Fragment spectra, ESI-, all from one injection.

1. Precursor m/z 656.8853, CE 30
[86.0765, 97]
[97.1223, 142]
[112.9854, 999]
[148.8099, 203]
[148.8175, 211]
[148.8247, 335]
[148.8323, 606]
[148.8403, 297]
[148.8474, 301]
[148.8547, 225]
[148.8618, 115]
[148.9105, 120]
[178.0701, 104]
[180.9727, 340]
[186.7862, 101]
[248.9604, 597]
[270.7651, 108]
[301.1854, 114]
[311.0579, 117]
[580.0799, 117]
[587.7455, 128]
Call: Likely inorganic or metal-containing ion. (p = 0.80). RT 247 s.

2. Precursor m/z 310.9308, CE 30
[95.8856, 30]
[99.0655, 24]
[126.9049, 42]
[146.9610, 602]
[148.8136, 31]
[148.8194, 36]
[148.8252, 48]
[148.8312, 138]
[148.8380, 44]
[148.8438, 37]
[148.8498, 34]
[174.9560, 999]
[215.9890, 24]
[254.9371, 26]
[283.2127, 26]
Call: Likely inorganic or metal-containing ion. This scan alone may not settle the call. (p = 0.78) The spectrum may be mixed. RT 255 s.

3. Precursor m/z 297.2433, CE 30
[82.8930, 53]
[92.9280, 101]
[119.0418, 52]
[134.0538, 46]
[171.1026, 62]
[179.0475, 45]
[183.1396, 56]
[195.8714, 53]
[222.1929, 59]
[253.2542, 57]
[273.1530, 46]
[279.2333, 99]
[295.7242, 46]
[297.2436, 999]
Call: Ion formula probably C18H33O3-. RT 274 s.

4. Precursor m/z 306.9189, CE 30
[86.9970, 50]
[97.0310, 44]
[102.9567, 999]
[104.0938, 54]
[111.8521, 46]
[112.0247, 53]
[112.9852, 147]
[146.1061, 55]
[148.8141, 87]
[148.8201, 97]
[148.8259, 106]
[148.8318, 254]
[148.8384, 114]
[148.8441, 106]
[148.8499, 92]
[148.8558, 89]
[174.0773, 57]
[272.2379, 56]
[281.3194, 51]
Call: Likely inorganic or metal-containing ion. (p = 0.80). RT 249 s.

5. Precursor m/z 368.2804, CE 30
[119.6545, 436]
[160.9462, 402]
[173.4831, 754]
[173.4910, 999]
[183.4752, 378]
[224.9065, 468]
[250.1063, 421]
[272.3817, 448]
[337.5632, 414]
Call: Ion formula probably C21H38NO4-. Some main peaks are unassigned, so the spectrum may be mixed. RT 235 s.

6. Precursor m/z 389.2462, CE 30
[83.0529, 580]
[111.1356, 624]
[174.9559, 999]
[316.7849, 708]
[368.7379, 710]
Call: Ion formula probably C20H38O5P-. Another ion of the same compound would help confirm this. Some main peaks are unassigned, so the spectrum may be mixed. RT 256 s.

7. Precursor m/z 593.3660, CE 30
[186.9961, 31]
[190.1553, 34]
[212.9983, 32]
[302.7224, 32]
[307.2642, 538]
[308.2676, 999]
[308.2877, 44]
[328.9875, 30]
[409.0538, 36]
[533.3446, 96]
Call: Ion formula C29H55NO9P-; adduct and structure open. What was isolated is the M+1 isotope of that ion. RT 222 s.

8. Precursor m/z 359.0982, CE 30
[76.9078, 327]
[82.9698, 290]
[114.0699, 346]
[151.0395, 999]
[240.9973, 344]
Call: Ion formula probably C15H19O10-. RT 250 s.

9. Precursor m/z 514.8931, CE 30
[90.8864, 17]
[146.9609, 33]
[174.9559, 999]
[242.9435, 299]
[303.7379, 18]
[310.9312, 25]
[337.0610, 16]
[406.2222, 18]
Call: Likely inorganic or metal-containing ion. (p = 0.80). RT 266 s.

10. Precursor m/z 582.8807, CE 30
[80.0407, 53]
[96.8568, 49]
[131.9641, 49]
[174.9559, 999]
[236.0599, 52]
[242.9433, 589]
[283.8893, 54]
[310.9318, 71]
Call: Likely inorganic or metal-containing ion. (p = 0.80). RT 238 s.

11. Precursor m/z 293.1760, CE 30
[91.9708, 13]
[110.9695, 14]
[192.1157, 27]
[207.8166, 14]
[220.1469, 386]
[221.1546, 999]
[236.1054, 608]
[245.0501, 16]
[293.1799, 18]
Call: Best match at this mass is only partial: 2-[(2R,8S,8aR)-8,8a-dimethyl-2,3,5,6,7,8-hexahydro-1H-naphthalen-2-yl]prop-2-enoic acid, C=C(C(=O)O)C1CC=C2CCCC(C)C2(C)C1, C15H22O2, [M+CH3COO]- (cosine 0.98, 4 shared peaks). Tentative formulas, best first: C17H25O4-, score 0.83. RT 218 s.

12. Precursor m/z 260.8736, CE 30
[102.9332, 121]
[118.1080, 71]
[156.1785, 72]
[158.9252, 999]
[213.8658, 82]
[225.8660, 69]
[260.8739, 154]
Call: Likely inorganic or metal-containing ion. (p = 0.65). RT 265 s.

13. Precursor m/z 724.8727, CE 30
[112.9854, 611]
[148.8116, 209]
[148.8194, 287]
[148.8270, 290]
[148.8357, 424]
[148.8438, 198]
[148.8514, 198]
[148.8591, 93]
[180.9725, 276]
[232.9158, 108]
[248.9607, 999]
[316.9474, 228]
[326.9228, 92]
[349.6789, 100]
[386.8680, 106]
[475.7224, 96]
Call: Reads as salt cluster ion (C11H7O18F6Na8-). (p = 0.84). RT 260 s.

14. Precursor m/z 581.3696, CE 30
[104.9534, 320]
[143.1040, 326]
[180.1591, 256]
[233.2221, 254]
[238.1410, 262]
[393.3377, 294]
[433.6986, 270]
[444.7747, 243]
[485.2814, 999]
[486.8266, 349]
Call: Ion formula probably C28H55NO9P-. What was isolated is the M+1 isotope of that ion. RT 247 s.

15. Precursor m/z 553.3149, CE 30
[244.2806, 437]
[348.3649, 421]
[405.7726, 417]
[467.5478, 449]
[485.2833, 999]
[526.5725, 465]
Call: Ion formula probably C26H50O10P-. Another ion of the same compound would help confirm this. Some main peaks are unassigned, so the spectrum may be mixed. RT 243 s.

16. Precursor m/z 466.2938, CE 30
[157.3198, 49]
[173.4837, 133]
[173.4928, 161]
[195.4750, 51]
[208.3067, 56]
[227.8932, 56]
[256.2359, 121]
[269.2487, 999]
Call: Likely the lipid LPE 17:0 (C22H46NO7P, [M-H]-). (p = 0.81). RT 262 s.

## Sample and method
Source: Helicoverpa armigera
Acquired on: Thermo Fusion Tribrid Orbitrap
This injection: material: whole larvae; time: early response (0.5-6 h); method: negative mode; treatment: artificial diet with rCanPI-7 protease inhibitor; medium: artificial diet; chromatography: Reversed phase; ACQUITY UPLC HSS T3 (100 x 2.1mm,1.8um)
Data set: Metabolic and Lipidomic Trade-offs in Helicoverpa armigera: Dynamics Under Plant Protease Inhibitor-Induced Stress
